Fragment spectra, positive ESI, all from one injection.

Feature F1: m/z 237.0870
strong (>30%): 101.060 [C5H9O2+ (C6H4N2O2 lost)] 201.075 219.086 137.108 [C8H13N2+ (C3O4 lost)] 55.054 [C4H7+ (C7H6N2O4 lost)] 137.072 [C7H9N2O+ (C4H4O3 lost)]
medium (5-30%): 237.087 [precursor] 219.114 83.050 [C5H7O+ (C6H6N2O3 lost)] 129.103 191.118 151.087 [C8H11N2O+ (C3H2O3 lost)] 84.081 [C5H10N+ (C6H3NO4 lost)] 59.049 [C3H7O+ (C8H6N2O3 lost)] 87.044 [C4H7O2+ (C7H6N2O2 lost)] 191.082 [C10H11N2O2+ (CH2O2 lost)] 178.087 [C10H12NO2+ (CHNO2 lost)] 72.081
weak (<5%): 70.065 [C4H8N+ (C7H5NO4 lost)] 159.064 219.150 138.053 84.045 86.097 130.086 126.055 136.095 192.102 191.071 111.044 72.045 177.103 192.066 194.118 135.092 191.035
Tentative composition C11H13N2O4+. This spectrum alone may not be enough to confirm it. Confidence 0.51. Energy setting: 30.

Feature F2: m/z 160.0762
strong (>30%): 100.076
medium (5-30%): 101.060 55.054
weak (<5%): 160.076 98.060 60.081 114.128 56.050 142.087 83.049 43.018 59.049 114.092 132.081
Composition C10H10NO+; not identified further. Energy setting: 50.

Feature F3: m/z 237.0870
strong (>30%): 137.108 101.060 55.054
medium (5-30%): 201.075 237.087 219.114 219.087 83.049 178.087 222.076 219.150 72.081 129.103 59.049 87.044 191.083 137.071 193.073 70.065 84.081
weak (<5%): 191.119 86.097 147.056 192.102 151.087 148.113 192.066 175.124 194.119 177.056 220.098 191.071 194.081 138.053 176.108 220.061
Small ions: 137.108 C8H13N2+, 137.071 C7H9N2O+, 101.060 C5H9O2+, 87.044 C4H7O2+, 84.081 C5H10N+, 83.049 C5H7O+, 72.081 C4H10N+, 70.065 C4H8N+, 59.049 C3H7O+, 55.054 C4H7+. No confident formula. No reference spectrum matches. Energy setting: 30.

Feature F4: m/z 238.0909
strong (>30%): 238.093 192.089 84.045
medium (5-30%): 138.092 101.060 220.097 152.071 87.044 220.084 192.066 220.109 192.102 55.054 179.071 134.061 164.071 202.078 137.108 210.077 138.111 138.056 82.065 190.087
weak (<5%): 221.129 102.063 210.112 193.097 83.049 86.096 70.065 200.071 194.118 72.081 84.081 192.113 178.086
Small ions: 152.071 C8H10NO2+, 138.092 C8H12NO+, 138.056 C7H8NO2+, 101.060 C5H9O2+, 87.044 C4H7O2+, 84.045 C4H6NO+, 82.065 C5H8N+, 55.054 C4H7+. No confident formula. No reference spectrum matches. Energy setting: 30.

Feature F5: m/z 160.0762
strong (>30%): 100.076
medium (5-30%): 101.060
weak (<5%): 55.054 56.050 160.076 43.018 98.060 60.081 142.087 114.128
Composition C10H10NO+; not identified further. Energy setting: 50.

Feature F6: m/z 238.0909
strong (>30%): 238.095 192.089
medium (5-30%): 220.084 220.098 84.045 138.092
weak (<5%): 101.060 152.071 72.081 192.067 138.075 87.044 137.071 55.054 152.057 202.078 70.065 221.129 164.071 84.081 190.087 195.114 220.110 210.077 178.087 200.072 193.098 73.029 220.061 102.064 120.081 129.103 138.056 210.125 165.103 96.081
Small ions: 152.071 C8H10NO2+, 138.092 C8H12NO+, 101.060 C5H9O2+, 84.045 C4H6NO+, 72.081 C4H10N+. No confident formula. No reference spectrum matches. Energy setting: 30.

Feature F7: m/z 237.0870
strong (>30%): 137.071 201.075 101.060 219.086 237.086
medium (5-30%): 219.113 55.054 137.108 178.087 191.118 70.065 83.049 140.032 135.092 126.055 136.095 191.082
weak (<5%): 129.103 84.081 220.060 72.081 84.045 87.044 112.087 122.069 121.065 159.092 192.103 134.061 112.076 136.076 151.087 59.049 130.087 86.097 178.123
Small ions: 137.071 C7H9N2O+, 135.092 C8H11N2+, 126.055 C6H8NO2+, 101.060 C5H9O2+, 83.049 C5H7O+, 70.065 C4H8N+, 55.054 C4H7+. No confident formula. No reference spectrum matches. Energy setting: 30.

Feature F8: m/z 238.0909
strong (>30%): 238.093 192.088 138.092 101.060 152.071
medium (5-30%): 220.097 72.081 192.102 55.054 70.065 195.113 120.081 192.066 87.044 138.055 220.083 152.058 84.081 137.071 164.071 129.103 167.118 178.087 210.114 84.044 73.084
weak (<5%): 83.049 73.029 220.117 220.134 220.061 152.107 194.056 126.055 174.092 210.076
Small ions: 152.071 C8H10NO2+, 138.092 C8H12NO+, 138.055 C7H8NO2+, 120.081 C8H10N+, 101.060 C5H9O2+, 87.044 C4H7O2+, 84.081 C5H10N+, 84.044 C4H6NO+, 83.049 C5H7O+, 73.029 C3H5O2+, 72.081 C4H10N+, 70.065 C4H8N+, 55.054 C4H7+. No confident formula. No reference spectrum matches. Energy setting: 30.

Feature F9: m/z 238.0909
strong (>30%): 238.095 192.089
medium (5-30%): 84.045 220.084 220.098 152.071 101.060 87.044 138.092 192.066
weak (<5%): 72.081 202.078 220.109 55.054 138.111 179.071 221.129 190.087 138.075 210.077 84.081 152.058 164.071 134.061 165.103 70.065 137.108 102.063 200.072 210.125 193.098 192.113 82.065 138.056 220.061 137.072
Small ions: 152.071 C8H10NO2+, 138.092 C8H12NO+, 101.060 C5H9O2+, 87.044 C4H7O2+, 84.045 C4H6NO+, 72.081 C4H10N+. No confident formula. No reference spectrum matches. Energy setting: 30.

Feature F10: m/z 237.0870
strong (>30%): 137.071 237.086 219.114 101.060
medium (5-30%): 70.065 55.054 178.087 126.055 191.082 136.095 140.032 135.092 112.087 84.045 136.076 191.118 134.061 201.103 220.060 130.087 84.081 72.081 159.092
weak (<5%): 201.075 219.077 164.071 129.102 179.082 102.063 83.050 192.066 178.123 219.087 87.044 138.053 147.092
Small ions: 137.071 C7H9N2O+, 136.076 C8H10NO+, 135.092 C8H11N2+, 126.055 C6H8NO2+, 101.060 C5H9O2+, 84.081 C5H10N+, 84.045 C4H6NO+, 72.081 C4H10N+, 70.065 C4H8N+, 55.054 C4H7+. No confident formula. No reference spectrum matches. Energy setting: 30.

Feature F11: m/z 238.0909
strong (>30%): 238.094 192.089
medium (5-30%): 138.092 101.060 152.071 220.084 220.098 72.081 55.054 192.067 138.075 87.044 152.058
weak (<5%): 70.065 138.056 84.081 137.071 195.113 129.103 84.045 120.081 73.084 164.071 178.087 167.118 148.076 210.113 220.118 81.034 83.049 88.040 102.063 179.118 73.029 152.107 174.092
Small ions: 152.071 C8H10NO2+, 138.092 C8H12NO+, 138.056 C7H8NO2+, 101.060 C5H9O2+, 87.044 C4H7O2+, 84.081 C5H10N+, 72.081 C4H10N+, 70.065 C4H8N+, 55.054 C4H7+. No confident formula. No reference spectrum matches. Energy setting: 30.

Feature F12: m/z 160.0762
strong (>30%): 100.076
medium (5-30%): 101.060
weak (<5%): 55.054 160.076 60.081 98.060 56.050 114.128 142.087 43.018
Composition C10H10NO+; not identified further. Energy setting: 50.

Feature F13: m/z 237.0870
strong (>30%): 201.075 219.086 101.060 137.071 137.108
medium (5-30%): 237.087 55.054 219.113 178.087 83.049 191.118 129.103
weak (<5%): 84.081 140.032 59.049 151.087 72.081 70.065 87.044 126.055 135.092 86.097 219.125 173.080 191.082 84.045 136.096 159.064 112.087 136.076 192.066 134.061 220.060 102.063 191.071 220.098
Small ions: 137.108 C8H13N2+, 137.071 C7H9N2O+, 129.103 C6H13N2O+, 101.060 C5H9O2+, 83.049 C5H7O+, 55.054 C4H7+. No confident formula. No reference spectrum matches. Energy setting: 30.

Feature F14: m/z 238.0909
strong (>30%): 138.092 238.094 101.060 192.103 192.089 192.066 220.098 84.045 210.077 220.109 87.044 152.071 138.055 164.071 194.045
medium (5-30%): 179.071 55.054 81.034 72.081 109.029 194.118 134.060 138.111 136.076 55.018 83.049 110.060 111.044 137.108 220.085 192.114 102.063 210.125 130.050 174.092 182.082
Formula candidates: C12H16NO2S+ (63% of fragment height). Top candidate: [M+H]+ of C12H15NO2S. If C12H16NO2S+: fragment formulas: 194.118 C11H16NO2+, 192.103 C11H14NO2+, 174.092 C11H12NO+, 164.071 C9H10NO2+, 152.071 C8H10NO2+, 138.092 C8H12NO+, 138.055 C7H8NO2+, 136.076 C8H10NO+, 134.060 C8H8NO+, 111.044 C6H7O2+, 110.060 C6H8NO+, 109.029 C6H5O2+, 101.060 C5H9O2+, 87.044 C4H7O2+, 84.045 C4H6NO+, 83.049 C5H7O+, 81.034 C5H5O+, 72.081 C4H10N+, 55.054 C4H7+, 55.018 C3H3O+. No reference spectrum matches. Energy setting: 30.

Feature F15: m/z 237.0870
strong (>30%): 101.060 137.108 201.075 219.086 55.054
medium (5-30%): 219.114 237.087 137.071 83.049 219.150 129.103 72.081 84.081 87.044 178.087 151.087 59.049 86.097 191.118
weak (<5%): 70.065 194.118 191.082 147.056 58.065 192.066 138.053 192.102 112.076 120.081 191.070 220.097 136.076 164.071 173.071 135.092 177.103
Small ions: 151.087 C8H11N2O+, 137.108 C8H13N2+, 137.071 C7H9N2O+, 101.060 C5H9O2+, 87.044 C4H7O2+, 84.081 C5H10N+, 83.049 C5H7O+, 72.081 C4H10N+, 59.049 C3H7O+, 55.054 C4H7+. No confident formula. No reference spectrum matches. Energy setting: 30.

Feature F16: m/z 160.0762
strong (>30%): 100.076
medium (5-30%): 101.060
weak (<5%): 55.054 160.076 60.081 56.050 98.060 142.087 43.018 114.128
Composition C10H10NO+; not identified further. Energy setting: 50.

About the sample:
Acquired on: Thermo Orbitrap Exploris 480
This injection: clinical group: ME/CFS patient; extract: 50% methanol, C18 solid phase extraction; material: feces; sample source: Fecal sample; chromatography: Reversed phase; CORTECS UPLC T3 (50 x 2.1mm, 1.6um)
Study: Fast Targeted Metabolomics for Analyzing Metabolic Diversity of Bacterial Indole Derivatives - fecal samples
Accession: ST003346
